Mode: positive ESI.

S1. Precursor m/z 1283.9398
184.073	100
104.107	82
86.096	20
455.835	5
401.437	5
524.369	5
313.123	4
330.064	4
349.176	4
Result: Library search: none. No formula scored well. Small ions: 104.107 C5H14NO+, 86.096 C5H12N+. Possible markers: 104.107 (choline). It comes off at 417 s.

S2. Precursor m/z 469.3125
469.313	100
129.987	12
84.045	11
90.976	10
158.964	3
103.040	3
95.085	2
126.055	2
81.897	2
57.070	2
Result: The ion is C24H46NaO7+. This ion alone may not settle the call. It comes off at 455 s.

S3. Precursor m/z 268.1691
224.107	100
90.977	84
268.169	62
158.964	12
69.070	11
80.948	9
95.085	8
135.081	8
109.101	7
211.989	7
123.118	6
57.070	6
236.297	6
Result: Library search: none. No formula scored well. Small ions: 135.081 C9H11O+, 123.118 C9H15+, 109.101 C8H13+, 95.085 C7H11+, 69.070 C5H9+, 57.070 C4H9+. It comes off at 438 s.
